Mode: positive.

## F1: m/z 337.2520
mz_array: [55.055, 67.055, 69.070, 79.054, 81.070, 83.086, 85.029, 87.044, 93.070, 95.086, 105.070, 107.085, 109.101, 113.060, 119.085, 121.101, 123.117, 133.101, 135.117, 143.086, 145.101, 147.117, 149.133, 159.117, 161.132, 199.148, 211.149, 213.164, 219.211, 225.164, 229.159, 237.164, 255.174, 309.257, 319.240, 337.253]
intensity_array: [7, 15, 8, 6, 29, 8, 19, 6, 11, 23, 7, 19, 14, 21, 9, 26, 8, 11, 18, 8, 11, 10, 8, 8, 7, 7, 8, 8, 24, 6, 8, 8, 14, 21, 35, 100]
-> Losses from the precursor: CO to 309.257. Assigned ions: 219.211 C16H27+, 121.101 C9H13+, 81.070 C6H9+. The ion is C24H33O+. (p = 0.98). Observed at 5.9 min.

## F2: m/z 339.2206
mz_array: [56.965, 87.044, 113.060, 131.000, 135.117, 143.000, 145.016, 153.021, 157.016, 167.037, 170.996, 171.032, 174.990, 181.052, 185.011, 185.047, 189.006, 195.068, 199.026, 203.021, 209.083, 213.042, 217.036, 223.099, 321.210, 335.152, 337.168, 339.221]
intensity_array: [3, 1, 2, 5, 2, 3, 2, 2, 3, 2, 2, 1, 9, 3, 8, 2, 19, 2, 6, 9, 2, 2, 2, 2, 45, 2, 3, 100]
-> Reads as metal adduct ion. (p = 0.51). Observed at 5.8 min.

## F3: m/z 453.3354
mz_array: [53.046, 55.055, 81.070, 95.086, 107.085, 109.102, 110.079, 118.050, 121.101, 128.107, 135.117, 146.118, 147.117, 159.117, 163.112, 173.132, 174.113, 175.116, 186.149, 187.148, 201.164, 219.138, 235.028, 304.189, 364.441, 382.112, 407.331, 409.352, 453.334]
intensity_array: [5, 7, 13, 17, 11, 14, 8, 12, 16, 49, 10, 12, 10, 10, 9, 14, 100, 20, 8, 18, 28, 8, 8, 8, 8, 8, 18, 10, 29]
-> Losses from the precursor: CH2O2 to 407.331. Main product ions: 407.331 C29H43O+, 201.164 C15H21+. Tentative composition C30H45O3+. Observed at 5.6 min.

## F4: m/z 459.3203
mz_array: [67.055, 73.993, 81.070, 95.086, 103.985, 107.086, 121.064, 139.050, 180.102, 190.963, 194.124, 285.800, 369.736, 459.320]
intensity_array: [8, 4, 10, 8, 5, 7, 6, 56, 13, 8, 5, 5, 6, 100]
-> Small ions: 139.050 C6H7N2O2+, 81.070 C6H9+, 67.055 C5H7+. Tentative formulas, best first: C27H43N2O4+ 0.24. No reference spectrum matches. Observed at 5.4 min.

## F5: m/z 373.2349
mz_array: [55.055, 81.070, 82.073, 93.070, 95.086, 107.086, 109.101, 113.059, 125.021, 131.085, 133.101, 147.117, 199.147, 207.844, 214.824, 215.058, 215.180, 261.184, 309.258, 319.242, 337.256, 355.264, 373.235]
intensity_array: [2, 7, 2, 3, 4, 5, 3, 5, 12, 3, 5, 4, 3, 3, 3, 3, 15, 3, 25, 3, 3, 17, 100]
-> Tentative composition C21H34NaO4+. This scan alone may not settle the call. (p = 0.82). Observed at 6.0 min.

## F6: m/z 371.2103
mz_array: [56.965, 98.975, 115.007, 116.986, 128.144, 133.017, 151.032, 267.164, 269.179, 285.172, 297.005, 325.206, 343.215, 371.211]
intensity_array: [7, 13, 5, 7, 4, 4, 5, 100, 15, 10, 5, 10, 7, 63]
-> Losses from the precursor: CH2O2 to 325.206. Tentative formulas, best first: C17H31N4O3S+ 0.24; C16H37O5P2+ 0.20. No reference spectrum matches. Observed at 5.3 min.

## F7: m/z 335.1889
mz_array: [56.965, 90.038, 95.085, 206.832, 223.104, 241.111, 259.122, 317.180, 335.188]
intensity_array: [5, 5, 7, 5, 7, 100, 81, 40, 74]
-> Losses from the precursor: H2O to 317.180. Small ions: 95.085 C7H11+. Formula: undetermined. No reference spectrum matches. Observed at 5.3 min.

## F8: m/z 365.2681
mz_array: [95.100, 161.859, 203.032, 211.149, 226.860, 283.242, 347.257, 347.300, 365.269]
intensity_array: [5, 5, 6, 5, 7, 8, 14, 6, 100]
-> Losses from the precursor: H2O to 347.257. Assigned ions: 347.257 C22H35O3+, 283.242 C21H31+. The ion is C22H37O4+. Observed at 5.5 min.

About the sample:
Organism or sample type: Homo sapiens
Mass spectrometer: Q Exactive
Study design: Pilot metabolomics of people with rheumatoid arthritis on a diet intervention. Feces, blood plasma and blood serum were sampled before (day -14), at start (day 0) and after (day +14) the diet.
Sample metadata: time: 14 days after diet start; material: feces; clinical group: rheumatoid arthritis; treatment: Rox diet
Study: Pilot Data - Human Rheumatoid arthritis
